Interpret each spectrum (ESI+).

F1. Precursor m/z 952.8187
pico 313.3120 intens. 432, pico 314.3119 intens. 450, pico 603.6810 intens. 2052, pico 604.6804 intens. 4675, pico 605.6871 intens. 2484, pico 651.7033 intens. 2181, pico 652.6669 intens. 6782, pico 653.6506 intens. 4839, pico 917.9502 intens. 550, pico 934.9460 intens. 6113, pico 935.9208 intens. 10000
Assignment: Ion formula probably C61H108NO6+. The selected precursor is its M+2 isotope peak. RT 4234 s.

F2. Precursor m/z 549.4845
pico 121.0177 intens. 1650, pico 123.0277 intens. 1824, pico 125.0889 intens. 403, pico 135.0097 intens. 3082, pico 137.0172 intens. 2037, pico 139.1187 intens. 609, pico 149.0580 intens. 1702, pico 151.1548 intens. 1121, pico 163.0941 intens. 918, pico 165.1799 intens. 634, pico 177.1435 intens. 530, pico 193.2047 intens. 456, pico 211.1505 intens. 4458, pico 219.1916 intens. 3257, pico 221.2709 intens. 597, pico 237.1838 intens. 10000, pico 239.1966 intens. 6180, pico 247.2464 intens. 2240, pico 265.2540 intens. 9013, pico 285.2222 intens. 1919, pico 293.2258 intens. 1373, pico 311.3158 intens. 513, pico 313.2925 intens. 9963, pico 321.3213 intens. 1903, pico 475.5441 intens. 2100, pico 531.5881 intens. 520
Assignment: Ion formula probably C35H65O4+. RT 4238 s.

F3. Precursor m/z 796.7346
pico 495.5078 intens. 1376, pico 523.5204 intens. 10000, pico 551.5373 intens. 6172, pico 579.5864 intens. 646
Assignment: The ion is C49H98NO6+. This scan alone may not settle the call. RT 4238 s.

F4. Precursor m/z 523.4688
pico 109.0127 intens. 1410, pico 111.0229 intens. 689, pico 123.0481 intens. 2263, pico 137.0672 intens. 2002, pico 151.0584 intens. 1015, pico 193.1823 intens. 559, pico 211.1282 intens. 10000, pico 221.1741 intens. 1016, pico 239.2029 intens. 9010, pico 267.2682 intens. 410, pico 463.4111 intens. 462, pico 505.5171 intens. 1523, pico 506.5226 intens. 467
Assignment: The ion is C33H63O4+. This scan alone may not settle the call. RT 4239 s.

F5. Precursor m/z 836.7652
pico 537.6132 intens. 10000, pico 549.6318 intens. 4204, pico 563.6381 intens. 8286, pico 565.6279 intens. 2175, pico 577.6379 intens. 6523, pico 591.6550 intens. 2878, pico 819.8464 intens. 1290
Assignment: The ion is C52H102NO6+. This scan alone may not settle the call. RT 4242 s.

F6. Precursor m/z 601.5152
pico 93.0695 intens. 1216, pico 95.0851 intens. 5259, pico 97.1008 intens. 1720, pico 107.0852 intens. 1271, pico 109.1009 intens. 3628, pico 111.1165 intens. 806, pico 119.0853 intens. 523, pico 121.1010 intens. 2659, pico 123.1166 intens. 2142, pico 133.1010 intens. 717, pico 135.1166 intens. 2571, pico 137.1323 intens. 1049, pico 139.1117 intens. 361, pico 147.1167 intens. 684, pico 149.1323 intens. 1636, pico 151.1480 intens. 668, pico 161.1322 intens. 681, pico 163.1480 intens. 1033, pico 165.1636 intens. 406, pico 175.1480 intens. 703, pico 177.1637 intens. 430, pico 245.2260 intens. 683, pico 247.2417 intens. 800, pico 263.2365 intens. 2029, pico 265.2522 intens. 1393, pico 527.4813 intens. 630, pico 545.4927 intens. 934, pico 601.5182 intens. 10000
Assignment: Ion C39H69O4+, likely [M+H-H2O]+ of C39H70O5; structure open. RT 4242 s.
Annotated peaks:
93.0695: C7H9+
95.0851: C7H11+
97.1008: C7H13+
107.0852: C8H11+
109.1009: C8H13+
111.1165: C8H15+
119.0853: C9H11+
121.1010: C9H13+
123.1166: C9H15+
133.1010: C10H13+
135.1166: C10H15+
137.1323: C10H17+
139.1117: C9H15O+
147.1167: C11H15+
149.1323: C11H17+
151.1480: C11H19+
161.1322: C12H17+
163.1480: C12H19+
165.1636: C12H21+
175.1480: C13H19+
177.1637: C13H21+
245.2260: C18H29+
247.2417: C18H31+
263.2365: C18H31O+
265.2522: C18H33O+
527.4813: C36H63O2+ loss of C3H6O2
545.4927: C36H65O3+ loss of C3H4O
601.5182: precursor

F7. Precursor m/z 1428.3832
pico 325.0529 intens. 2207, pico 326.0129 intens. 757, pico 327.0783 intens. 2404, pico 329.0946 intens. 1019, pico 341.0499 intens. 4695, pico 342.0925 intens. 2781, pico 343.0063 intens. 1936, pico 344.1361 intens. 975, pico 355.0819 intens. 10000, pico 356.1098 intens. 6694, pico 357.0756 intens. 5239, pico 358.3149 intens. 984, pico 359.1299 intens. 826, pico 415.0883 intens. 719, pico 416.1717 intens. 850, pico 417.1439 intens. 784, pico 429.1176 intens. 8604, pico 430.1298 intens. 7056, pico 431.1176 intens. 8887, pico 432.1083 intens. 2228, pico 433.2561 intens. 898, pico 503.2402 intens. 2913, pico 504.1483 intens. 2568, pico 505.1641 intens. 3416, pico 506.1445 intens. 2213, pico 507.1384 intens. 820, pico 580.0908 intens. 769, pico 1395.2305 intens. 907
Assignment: Likely siloxane background ion. This scan alone may not settle the call. RT 4250 s.

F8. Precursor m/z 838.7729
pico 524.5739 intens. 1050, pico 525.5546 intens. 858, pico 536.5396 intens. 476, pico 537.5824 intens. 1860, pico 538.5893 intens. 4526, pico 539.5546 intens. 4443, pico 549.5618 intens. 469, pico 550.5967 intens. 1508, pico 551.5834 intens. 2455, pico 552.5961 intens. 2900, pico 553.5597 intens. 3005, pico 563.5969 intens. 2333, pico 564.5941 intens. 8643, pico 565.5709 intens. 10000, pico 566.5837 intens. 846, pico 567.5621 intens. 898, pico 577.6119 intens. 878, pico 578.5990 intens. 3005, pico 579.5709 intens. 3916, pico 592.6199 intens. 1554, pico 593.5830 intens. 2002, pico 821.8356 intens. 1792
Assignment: Ion formula probably C52H102NO6+. The selected precursor is its M+2 isotope peak. RT 4251 s.

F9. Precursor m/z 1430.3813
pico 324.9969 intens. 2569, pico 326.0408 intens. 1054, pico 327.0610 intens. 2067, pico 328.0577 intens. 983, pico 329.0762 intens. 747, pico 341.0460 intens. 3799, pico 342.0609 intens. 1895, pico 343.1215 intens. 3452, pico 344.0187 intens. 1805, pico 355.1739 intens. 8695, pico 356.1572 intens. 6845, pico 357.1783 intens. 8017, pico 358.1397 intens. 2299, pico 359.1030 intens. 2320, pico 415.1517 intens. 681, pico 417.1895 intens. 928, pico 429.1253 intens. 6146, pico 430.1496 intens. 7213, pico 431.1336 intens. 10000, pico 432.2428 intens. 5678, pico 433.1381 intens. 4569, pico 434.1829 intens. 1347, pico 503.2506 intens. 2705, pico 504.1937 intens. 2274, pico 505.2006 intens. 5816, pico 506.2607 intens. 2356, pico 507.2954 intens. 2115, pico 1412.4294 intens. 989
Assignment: Likely siloxane background ion. This scan alone may not settle the call. RT 4252 s.

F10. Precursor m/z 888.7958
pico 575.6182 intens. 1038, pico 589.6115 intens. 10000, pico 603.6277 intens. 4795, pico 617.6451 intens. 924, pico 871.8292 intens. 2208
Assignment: Ion formula probably C56H106NO6+. This scan alone may not settle the call. RT 4254 s.

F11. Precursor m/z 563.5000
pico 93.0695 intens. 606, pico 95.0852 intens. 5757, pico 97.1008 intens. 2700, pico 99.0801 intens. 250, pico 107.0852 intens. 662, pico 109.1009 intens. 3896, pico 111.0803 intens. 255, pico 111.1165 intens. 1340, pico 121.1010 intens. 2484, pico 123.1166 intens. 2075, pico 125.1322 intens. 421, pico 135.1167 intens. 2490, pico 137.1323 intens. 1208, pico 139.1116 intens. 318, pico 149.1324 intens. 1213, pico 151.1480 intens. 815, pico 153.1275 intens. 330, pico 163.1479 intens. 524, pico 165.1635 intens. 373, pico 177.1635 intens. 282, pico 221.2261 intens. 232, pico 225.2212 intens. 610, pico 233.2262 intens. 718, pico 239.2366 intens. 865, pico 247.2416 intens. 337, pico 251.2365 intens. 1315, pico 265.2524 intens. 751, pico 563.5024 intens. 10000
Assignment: Ion formula probably C36H67O4+. RT 4255 s.
Annotated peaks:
93.0695: C7H9+
95.0852: C7H11+
97.1008: C7H13+
99.0801: C6H11O+
107.0852: C8H11+
109.1009: C8H13+
111.0803: C7H11O+
111.1165: C8H15+
121.1010: C9H13+
123.1166: C9H15+
125.1322: C9H17+
135.1167: C10H15+
137.1323: C10H17+
139.1116: C9H15O+
149.1324: C11H17+
151.1480: C11H19+
153.1275: C10H17O+
163.1479: C12H19+
165.1635: C12H21+
177.1635: C13H21+
221.2261: C16H29+
225.2212: C15H29O+
233.2262: C17H29+
239.2366: C16H31O+
247.2416: C18H31+
251.2365: C17H31O+
265.2524: C18H33O+
563.5024: precursor

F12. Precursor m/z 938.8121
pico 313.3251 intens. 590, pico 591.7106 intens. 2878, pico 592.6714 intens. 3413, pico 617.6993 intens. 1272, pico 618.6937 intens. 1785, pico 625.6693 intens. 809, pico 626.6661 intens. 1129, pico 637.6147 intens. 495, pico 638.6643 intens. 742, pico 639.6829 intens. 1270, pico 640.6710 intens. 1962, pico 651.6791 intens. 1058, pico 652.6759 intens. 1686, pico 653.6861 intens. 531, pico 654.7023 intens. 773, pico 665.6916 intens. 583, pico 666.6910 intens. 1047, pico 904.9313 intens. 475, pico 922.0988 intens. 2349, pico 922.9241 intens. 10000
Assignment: Ion formula probably C60H108NO6+. This scan alone may not settle the call. RT 4256 s.

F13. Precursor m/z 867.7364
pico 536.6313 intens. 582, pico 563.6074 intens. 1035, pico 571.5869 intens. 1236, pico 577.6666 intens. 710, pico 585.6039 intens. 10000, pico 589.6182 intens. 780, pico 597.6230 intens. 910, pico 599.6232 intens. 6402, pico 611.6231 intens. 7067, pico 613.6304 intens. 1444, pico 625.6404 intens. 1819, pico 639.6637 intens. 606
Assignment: The ion is C54H100NaO6+. This scan alone may not settle the call. RT 4257 s.

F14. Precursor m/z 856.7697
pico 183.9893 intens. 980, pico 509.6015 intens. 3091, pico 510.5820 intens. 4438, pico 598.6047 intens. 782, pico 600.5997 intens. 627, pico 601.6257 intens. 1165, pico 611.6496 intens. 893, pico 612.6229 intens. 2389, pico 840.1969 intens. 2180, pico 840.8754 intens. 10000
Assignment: Ion formula probably C55H102NO5+. This scan alone may not settle the call. RT 4260 s.

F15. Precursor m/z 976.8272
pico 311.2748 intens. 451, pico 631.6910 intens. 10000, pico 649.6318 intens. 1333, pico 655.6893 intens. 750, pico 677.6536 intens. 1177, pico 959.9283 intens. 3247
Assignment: Ion formula probably C63H110NO6+. This scan alone may not settle the call. RT 4260 s.

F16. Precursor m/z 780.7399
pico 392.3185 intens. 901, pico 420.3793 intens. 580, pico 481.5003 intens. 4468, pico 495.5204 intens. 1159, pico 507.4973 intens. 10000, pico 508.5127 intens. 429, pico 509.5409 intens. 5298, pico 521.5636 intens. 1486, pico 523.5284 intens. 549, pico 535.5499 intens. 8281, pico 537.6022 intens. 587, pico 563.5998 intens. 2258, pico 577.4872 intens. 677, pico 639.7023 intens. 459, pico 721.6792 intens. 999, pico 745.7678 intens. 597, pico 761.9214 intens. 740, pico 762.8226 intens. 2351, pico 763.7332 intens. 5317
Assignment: Ion formula probably C49H98NO5+. RT 4261 s.

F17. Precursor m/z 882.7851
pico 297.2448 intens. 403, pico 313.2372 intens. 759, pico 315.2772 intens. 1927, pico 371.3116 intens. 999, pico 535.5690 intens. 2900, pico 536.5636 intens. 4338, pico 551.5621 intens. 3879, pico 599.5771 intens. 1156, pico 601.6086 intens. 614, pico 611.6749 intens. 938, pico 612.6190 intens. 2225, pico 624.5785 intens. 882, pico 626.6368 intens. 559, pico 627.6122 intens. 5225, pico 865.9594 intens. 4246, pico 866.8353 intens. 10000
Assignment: Ion formula probably C57H104NO5+. This scan alone may not settle the call. RT 4262 s.

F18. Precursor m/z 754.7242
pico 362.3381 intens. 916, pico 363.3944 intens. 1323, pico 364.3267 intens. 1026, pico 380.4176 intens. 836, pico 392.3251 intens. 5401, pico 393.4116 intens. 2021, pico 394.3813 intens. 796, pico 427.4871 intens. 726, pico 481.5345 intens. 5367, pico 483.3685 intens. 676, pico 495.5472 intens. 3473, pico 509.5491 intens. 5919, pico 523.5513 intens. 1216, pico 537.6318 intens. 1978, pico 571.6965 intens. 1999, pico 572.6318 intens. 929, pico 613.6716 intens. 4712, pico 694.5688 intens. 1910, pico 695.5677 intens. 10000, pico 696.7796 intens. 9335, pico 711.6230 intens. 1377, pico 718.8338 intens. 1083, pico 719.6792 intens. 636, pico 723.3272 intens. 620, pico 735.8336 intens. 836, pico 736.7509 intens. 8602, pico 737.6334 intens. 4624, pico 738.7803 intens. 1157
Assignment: Ion formula probably C47H96NO5+. RT 4265 s.

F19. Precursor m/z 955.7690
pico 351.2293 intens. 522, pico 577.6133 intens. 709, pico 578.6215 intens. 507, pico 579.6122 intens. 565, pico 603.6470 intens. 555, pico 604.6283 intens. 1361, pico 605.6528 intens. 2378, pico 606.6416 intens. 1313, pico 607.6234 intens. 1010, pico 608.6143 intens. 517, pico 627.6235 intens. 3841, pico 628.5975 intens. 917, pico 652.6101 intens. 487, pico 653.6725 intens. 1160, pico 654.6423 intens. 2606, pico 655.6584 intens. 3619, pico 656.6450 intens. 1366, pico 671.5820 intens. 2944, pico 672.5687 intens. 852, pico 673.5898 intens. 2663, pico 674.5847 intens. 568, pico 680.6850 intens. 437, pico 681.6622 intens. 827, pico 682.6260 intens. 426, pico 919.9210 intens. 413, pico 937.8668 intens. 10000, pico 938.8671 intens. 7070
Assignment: The ion is C61H104NaO6+. This scan alone may not settle the call. RT 4267 s.

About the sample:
Organism or sample type: Homo sapiens
Acquired on: LTQ Orbitrap Velos
Study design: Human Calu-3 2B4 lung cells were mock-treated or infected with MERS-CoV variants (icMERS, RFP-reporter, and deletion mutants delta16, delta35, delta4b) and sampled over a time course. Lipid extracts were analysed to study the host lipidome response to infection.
Sample metadata: method: lipidomics, positive mode; treatment: MERS-CoV delta4b mutant infection; time: 3 hours; material: Calu-3 2B4 cells
Project: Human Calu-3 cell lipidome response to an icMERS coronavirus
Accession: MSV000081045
